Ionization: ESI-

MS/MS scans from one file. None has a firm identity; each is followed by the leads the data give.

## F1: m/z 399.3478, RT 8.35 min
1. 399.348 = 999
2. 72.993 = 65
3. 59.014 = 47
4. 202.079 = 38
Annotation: Ion formula probably C24H47O4-.
Fragment ions: 399.348 C24H47O4- precursor; 72.993 C2HO3-; 59.014 C2H3O2-

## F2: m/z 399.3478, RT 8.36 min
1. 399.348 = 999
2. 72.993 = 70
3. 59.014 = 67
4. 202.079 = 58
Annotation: Ion formula probably C24H47O4-.
Fragment ions: 399.348 C24H47O4- precursor; 72.993 C2HO3-; 59.014 C2H3O2-

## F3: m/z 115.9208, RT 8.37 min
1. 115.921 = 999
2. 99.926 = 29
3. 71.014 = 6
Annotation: Likely inorganic or metal-containing ion.

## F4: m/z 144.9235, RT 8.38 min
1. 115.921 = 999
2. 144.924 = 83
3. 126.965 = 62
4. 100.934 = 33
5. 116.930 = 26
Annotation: Likely inorganic or metal-containing ion.

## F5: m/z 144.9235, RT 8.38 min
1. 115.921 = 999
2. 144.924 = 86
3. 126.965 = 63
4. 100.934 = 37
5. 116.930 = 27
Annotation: Likely inorganic or metal-containing ion.

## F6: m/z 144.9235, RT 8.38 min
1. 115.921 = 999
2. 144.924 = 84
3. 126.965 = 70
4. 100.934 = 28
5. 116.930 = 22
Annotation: Likely inorganic or metal-containing ion.

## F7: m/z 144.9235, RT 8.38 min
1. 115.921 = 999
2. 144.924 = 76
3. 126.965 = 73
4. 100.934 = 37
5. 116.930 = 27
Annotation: Likely inorganic or metal-containing ion.

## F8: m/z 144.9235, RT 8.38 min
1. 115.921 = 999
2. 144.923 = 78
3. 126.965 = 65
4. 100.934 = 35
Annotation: Likely inorganic or metal-containing ion.

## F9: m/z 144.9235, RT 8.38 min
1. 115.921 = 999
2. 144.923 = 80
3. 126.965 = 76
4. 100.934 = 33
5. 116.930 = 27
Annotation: Likely inorganic or metal-containing ion.

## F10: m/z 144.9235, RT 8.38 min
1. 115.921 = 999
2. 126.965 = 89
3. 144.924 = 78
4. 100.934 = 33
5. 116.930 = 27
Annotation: Likely inorganic or metal-containing ion.

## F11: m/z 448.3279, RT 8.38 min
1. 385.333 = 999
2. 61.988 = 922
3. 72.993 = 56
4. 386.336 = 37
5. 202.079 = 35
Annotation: Fragments with one fitting formula: 72.993 C2HO3-. Tentative formulas, best first: C23H46NO7-, score 0.88.

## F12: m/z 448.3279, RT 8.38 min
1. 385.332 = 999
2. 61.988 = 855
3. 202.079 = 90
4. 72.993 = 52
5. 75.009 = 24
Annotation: Fragments with one fitting formula: 72.993 C2HO3-. Tentative formulas, best first: C23H46NO7-, score 0.89.

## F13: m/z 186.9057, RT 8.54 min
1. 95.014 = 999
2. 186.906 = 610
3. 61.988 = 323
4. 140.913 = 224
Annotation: Likely inorganic or metal-containing ion. A better scan would help confirm this.

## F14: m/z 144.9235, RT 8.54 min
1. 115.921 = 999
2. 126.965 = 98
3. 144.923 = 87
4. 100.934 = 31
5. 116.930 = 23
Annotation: Likely inorganic or metal-containing ion.

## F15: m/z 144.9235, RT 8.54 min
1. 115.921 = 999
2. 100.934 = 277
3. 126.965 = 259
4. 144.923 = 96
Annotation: Likely inorganic or metal-containing ion.

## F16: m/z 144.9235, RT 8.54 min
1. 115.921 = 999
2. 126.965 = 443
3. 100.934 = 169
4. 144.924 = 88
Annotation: Likely inorganic or metal-containing ion.

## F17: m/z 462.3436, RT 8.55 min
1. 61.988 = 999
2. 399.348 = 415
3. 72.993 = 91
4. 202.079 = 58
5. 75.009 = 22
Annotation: Fragments with one fitting formula: 72.993 C2HO3-. Tentative formulas, best first: C24H48NO7-, score 0.88.

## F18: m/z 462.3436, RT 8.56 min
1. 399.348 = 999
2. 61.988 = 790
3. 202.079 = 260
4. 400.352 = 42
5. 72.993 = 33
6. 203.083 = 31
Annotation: Tentative formulas, best first: C24H48NO7-, score 0.87.

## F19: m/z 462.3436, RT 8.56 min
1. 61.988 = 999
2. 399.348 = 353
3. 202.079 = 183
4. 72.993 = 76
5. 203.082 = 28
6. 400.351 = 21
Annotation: Fragments with one fitting formula: 72.993 C2HO3-. Tentative formulas, best first: C24H48NO7-, score 0.87.

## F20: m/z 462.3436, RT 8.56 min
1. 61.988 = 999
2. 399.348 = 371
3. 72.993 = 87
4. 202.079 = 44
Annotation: Fragments with one fitting formula: 72.993 C2HO3-. Tentative formulas, best first: C24H48NO7-, score 0.88.

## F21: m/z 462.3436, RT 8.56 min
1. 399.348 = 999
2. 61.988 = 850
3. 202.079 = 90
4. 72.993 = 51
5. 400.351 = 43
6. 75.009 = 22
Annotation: Fragments with one fitting formula: 72.993 C2HO3-. Tentative formulas, best first: C24H48NO7-, score 0.88.

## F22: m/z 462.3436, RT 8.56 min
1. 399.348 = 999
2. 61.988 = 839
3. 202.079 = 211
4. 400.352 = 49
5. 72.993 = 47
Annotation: Tentative formulas, best first: C24H48NO7-, score 0.86.

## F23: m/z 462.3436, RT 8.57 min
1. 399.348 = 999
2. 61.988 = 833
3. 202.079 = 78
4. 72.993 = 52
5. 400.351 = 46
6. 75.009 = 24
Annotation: Fragments with one fitting formula: 72.993 C2HO3-. Tentative formulas, best first: C24H48NO7-, score 0.88.

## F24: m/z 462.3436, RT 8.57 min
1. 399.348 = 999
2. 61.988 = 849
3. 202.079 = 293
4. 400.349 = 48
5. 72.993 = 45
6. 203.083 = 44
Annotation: Tentative formulas, best first: C24H48NO7-, score 0.80.

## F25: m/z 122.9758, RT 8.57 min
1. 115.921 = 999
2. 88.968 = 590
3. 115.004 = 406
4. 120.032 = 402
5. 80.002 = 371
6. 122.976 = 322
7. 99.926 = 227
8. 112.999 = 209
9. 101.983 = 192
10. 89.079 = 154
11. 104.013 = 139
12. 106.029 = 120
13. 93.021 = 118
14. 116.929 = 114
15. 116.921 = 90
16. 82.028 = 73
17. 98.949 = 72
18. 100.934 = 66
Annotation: Composition C2H3O4S-; not identified further. A better scan would help confirm this. Much of the strong signal is not assigned to this ion.
